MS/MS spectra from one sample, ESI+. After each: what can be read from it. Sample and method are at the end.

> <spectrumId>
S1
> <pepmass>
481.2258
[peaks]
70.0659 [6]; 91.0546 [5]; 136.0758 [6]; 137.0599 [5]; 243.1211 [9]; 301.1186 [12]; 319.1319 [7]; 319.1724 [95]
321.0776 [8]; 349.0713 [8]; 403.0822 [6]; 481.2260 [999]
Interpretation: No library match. No confident formula. Neutral losses: C6H10O5 to 319.1724. By mass alone: 136.0758 C8H10NO+, 91.0546 C7H7+. Collision energy 27.5.

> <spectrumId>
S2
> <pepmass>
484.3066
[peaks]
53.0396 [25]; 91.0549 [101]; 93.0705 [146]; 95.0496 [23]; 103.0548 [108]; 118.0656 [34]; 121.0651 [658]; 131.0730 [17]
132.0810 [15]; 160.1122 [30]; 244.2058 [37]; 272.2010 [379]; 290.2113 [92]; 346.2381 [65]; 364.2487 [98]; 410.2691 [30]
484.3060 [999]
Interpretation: Ion formula probably C29H42NO5+. Collision energy 27.5.
Assigned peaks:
484.3060: C29H42NO5+ (precursor)
410.2691: C26H36NO3+
364.2487: C21H34NO4+
346.2381: C21H32NO3+
290.2113: C18H28NO2+
272.2010: C18H26NO+
244.2058: C17H26N+
160.1122: C11H14N+
121.0651: C8H9O+
118.0656: C8H8N+
103.0548: C8H7+
93.0705: C7H9+
91.0549: C7H7+

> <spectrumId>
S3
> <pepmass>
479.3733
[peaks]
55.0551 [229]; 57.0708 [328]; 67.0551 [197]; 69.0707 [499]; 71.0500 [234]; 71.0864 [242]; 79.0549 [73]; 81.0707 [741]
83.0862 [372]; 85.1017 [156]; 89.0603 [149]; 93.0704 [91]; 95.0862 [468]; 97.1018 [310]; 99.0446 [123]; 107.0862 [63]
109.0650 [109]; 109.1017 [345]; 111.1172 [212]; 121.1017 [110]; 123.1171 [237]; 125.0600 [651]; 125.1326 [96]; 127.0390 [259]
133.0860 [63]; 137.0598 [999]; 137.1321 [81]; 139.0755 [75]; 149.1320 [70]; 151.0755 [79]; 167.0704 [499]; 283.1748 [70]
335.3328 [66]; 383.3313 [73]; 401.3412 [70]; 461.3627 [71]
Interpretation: C29H51O5+; most likely C29H50O5 as [M+H]+. No structure assigned. Collision energy 27.5.
Assigned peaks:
461.3627: C29H49O4+
401.3412: C27H45O2+
383.3313: C27H43O+
167.0704: C9H11O3+
151.0755: C9H11O2+
149.1320: C11H17+
139.0755: C8H11O2+
137.1321: C10H17+
137.0598: C8H9O2+
127.0390: C6H7O3+
125.1326: C9H17+
125.0600: C7H9O2+
123.1171: C9H15+
121.1017: C9H13+
111.1172: C8H15+
109.1017: C8H13+
109.0650: C7H9O+
107.0862: C8H11+
99.0446: C5H7O2+
97.1018: C7H13+
95.0862: C7H11+
93.0704: C7H9+
85.1017: C6H13+
83.0862: C6H11+
81.0707: C6H9+
79.0549: C6H7+
71.0864: C5H11+
71.0500: C4H7O+
69.0707: C5H9+
67.0551: C5H7+
57.0708: C4H9+
55.0551: C4H7+

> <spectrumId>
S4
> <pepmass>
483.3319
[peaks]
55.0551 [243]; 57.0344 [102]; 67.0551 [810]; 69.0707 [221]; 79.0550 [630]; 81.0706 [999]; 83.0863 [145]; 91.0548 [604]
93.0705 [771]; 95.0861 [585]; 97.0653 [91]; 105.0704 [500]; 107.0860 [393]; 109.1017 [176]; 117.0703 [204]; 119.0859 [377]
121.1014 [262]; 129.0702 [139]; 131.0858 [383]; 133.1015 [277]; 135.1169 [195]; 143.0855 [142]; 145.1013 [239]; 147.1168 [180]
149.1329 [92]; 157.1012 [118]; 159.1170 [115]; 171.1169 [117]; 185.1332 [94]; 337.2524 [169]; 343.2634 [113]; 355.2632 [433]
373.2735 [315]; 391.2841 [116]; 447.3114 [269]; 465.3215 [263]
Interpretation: Ion formula probably C27H47O7+. Collision energy 27.5.
Assigned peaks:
465.3215: C27H45O6+
447.3114: C27H43O5+
391.2841: C24H39O4+
373.2735: C24H37O3+
355.2632: C24H35O2+
337.2524: C24H33O+
185.1332: C14H17+
171.1169: C13H15+
159.1170: C12H15+
157.1012: C12H13+
149.1329: C11H17+
147.1168: C11H15+
145.1013: C11H13+
143.0855: C11H11+
135.1169: C10H15+
133.1015: C10H13+
131.0858: C10H11+
129.0702: C10H9+
121.1014: C9H13+
119.0859: C9H11+
117.0703: C9H9+
109.1017: C8H13+
107.0860: C8H11+
105.0704: C8H9+
97.0653: C6H9O+
95.0861: C7H11+
93.0705: C7H9+
91.0548: C7H7+
83.0863: C6H11+
81.0706: C6H9+
79.0550: C6H7+
69.0707: C5H9+
67.0551: C5H7+
57.0344: C3H5O+
55.0551: C4H7+

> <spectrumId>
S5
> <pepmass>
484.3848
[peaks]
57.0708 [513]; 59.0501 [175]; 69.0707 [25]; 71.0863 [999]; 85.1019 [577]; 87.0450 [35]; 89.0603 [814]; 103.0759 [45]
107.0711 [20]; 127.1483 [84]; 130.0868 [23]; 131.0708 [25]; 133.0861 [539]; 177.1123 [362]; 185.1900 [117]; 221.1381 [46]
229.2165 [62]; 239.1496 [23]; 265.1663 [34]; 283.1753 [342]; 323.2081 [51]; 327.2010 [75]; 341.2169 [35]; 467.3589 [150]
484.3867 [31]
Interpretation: Tentatively CCCCCCCCCCOCCOCCOCCOCCOCCOCCOCCO or a related isomer (C24H50O8, [M+NH4]+). Class: Organooxygen compounds. Collision energy 27.5.
Assigned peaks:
484.3867: C24H54NO8+ (precursor)
467.3589: C24H51O8+
327.2010: C14H31O8+
283.1753: C12H27O7+
229.2165: C14H29O2+
221.1381: C10H21O5+
185.1900: C12H25O+
177.1123: C8H17O4+
133.0861: C6H13O3+
127.1483: C9H19+
103.0759: C5H11O2+
89.0603: C4H9O2+
85.1019: C6H13+
71.0863: C5H11+
59.0501: C3H7O+
57.0708: C4H9+
Chance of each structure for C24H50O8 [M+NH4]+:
CCCCCCCCCCOCCOCCOCCOCCOCCOCCOCCO 65%
not listed 35%

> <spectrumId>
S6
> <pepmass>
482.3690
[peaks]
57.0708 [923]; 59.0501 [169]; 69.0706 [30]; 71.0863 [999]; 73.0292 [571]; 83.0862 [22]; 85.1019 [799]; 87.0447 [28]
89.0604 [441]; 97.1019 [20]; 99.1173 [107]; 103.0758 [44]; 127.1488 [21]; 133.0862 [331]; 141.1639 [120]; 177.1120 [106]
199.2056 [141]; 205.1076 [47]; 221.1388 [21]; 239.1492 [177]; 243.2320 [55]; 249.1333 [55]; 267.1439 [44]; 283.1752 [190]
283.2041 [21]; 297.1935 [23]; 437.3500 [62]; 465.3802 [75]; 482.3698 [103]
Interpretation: C24H52NO8+; most likely C24H48O8 as [M+NH4]+. No structure assigned. Collision energy 27.5.
Assigned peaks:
482.3698: C24H52NO8+ (precursor)
283.1752: C12H27O7+
267.1439: C11H23O7+
249.1333: C11H21O6+
243.2320: C15H31O2+
239.1492: C10H23O6+
205.1076: C9H17O5+
199.2056: C13H27O+
177.1120: C8H17O4+
141.1639: C10H21+
133.0862: C6H13O3+
103.0758: C5H11O2+
99.1173: C7H15+
89.0604: C4H9O2+
85.1019: C6H13+
73.0292: C3H5O2+
71.0863: C5H11+
59.0501: C3H7O+
57.0708: C4H9+

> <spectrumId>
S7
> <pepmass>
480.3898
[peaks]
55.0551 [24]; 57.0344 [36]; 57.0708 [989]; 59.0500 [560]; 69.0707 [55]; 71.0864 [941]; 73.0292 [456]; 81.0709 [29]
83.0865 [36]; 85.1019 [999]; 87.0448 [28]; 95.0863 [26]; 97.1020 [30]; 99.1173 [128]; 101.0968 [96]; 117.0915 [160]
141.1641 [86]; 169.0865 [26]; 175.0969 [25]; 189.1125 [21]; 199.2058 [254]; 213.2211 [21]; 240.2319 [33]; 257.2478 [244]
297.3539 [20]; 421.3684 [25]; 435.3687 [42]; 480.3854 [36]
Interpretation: Ion formula probably C25H54NO7+. Collision energy 27.5.
Assigned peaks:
480.3854: C25H54NO7+ (precursor)
435.3687: C24H51O6+
257.2478: C16H33O2+
199.2058: C13H27O+
141.1641: C10H21+
117.0915: C6H13O2+
101.0968: C6H13O+
99.1173: C7H15+
85.1019: C6H13+
73.0292: C3H5O2+
71.0864: C5H11+
69.0707: C5H9+
59.0500: C3H7O+
57.0708: C4H9+

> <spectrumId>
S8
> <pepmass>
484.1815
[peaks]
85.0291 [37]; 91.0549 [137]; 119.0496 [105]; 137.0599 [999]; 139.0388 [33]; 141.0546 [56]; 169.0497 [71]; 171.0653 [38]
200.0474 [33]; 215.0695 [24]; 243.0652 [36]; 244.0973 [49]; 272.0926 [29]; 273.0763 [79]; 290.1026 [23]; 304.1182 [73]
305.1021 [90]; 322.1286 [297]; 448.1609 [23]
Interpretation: C22H30NO11+; most likely C22H29NO11 as [M+H]+. No structure assigned. Collision energy 27.5.
Assigned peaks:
322.1286: C16H20NO6+
305.1021: C16H17O6+
304.1182: C16H18NO5+
273.0763: C15H13O5+
244.0973: C14H14NO3+
169.0497: C8H9O4+
141.0546: C7H9O3+
137.0599: C8H9O2+
119.0496: C8H7O+
91.0549: C7H7+

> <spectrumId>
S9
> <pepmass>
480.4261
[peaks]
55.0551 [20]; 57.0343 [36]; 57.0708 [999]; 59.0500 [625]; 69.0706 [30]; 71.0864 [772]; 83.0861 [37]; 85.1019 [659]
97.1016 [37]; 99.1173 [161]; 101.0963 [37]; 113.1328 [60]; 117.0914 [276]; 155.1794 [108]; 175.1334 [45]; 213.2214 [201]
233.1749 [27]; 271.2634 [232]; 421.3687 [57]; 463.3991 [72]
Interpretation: C26H58NO6+; most likely C26H54O6 as [M+NH4]+. No structure assigned. Collision energy 27.5.
Assigned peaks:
463.3991: C26H55O6+
213.2214: C14H29O+
175.1334: C9H19O3+
155.1794: C11H23+
117.0914: C6H13O2+
113.1328: C8H17+
99.1173: C7H15+
85.1019: C6H13+
71.0864: C5H11+
59.0500: C3H7O+
57.0708: C4H9+
Chance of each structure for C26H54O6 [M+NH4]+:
CCCCCCCCCCCCOCC(C)OCC(C)OCC(C)OCC(C)OCCO (in silico) 6%
CCCCCCCCCCCOCC(C)OCC(C)OCC(C)OCC(C)OCC(C)O (in silico) 5%
not listed 89%

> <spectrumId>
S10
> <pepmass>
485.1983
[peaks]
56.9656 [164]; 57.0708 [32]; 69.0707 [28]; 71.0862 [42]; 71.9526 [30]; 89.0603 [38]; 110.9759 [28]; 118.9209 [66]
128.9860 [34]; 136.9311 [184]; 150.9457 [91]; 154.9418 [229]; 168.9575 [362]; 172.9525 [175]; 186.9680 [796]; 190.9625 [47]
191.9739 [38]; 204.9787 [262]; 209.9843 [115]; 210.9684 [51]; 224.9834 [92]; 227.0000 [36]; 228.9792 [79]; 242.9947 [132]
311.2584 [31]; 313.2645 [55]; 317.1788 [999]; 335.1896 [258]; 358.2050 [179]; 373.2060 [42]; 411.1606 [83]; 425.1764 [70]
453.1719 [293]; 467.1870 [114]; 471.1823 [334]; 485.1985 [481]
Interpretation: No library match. No confident formula. Neutral losses: H2O to 467.1870, CH4O to 453.1719. Collision energy 27.5.

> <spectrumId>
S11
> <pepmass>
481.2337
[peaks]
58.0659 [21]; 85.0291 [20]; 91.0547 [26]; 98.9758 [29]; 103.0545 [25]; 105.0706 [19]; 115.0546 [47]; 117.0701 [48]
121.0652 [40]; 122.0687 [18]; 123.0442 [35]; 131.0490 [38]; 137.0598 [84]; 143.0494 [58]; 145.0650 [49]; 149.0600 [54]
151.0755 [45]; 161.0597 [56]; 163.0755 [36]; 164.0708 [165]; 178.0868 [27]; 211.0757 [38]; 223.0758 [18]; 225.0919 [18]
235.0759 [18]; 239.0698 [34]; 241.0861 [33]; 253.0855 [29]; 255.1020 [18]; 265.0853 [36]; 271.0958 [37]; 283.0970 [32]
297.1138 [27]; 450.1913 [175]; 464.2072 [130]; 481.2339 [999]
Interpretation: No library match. Formula candidates: C27H33N2O6+, score 0.83; C19H37N4O8S+, score 0.11. Under C27H33N2O6+: assigned ions: 464.2072 C27H30NO6+, 450.1913 C26H28NO6+, 283.0970 C17H15O4+, 271.0958 C16H15O4+, 265.0853 C17H13O3+, 255.1020 C16H15O3+, 253.0855 C16H13O3+, 241.0861 C15H13O3+, 239.0698 C15H11O3+, 235.0759 C16H11O2+, 225.0919 C15H13O2+, 223.0758 C15H11O2+, 211.0757 C14H11O2+, 178.0868 C10H12NO2+, 164.0708 C9H10NO2+, 163.0755 C10H11O2+, 161.0597 C10H9O2+, 151.0755 C9H11O2+, 149.0600 C9H9O2+, 145.0650 C10H9O+, 143.0494 C10H7O+, 137.0598 C8H9O2+, 131.0490 C9H7O+, 123.0442 C7H7O2+, 121.0652 C8H9O+, 117.0701 C9H9+, 115.0546 C9H7+, 105.0706 C8H9+, 103.0545 C8H7+, 91.0547 C7H7+, 85.0291 C4H5O2+, 58.0659 C3H8N+. Neutral losses: NH3 to 464.2072, CH5N to 450.1913. Collision energy 27.5.

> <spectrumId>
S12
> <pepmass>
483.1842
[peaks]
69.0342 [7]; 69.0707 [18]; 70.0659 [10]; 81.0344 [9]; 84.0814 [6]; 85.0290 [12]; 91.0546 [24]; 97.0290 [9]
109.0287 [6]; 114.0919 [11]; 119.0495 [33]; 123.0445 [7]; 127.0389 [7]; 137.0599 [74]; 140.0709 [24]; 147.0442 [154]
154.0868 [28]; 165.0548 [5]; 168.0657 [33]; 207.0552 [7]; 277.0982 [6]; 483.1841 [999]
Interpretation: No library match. Formula candidates: C29H28N2O3P+, score 0.08. By mass alone: 168.0657 C8H10NO3+, 154.0868 C8H12NO2+, 140.0709 C7H10NO2+, 114.0919 C6H12NO+, 97.0290 C5H5O2+, 91.0546 C7H7+, 85.0290 C4H5O2+. Collision energy 27.5.

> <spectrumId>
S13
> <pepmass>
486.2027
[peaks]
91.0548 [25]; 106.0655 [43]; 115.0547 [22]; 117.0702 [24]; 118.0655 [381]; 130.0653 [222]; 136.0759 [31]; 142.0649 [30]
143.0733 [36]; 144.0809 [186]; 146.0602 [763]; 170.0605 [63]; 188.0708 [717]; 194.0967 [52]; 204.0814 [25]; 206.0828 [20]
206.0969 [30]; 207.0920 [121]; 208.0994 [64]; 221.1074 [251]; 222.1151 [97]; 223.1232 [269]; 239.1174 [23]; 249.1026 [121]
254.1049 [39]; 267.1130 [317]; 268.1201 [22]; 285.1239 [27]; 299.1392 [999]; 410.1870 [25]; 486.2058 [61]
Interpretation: C28H28N3O5+; most likely C28H27N3O5 as [M+H]+. No structure assigned. Collision energy 27.5.
Assigned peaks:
486.2058: C28H28N3O5+ (precursor)
299.1392: C17H19N2O3+
267.1130: C16H15N2O2+
249.1026: C16H13N2O+
223.1232: C15H15N2+
221.1074: C15H13N2+
207.0920: C14H11N2+
194.0967: C14H12N+
188.0708: C11H10NO2+
170.0605: C11H8NO+
146.0602: C9H8NO+
144.0809: C10H10N+
130.0653: C9H8N+
118.0655: C8H8N+
106.0655: C7H8N+
Chance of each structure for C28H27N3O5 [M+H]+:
O=C(NC(Cc1ccccc1)C(=O)NC(Cc1c[nH]c2ccccc12)C(=O)O)OCc1ccccc1 26%
not listed 74%

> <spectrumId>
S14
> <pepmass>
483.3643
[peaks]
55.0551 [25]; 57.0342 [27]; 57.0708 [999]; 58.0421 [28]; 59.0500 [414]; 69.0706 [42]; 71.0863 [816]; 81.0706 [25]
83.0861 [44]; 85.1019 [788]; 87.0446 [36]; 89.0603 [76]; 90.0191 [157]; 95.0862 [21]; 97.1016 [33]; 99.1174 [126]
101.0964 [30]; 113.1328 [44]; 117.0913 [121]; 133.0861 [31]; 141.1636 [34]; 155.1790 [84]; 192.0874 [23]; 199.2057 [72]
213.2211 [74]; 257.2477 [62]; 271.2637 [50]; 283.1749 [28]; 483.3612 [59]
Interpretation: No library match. No confident formula. By mass alone: 155.1790 C11H23+, 117.0913 C6H13O2+, 99.1174 C7H15+, 89.0603 C4H9O2+, 85.1019 C6H13+. Collision energy 27.5.

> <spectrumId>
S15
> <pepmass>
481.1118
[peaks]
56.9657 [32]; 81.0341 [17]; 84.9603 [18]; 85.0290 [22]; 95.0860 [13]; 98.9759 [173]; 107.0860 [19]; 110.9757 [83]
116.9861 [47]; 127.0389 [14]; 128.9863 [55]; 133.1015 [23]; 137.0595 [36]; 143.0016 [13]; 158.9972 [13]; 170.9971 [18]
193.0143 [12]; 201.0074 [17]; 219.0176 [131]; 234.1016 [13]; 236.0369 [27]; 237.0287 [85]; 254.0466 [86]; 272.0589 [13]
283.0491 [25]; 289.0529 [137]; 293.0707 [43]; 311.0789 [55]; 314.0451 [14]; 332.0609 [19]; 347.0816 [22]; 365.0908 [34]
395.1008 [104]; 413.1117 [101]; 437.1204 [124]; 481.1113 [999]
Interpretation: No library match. No confident formula. By mass alone: 133.1015 C10H13+, 127.0389 C6H7O3+, 107.0860 C8H11+, 95.0860 C7H11+, 85.0290 C4H5O2+, 81.0341 C5H5O+. Collision energy 27.5.

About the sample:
Species named by the depositors: Erythrina variegata
Mass spectrometer: Q Exactive
Title: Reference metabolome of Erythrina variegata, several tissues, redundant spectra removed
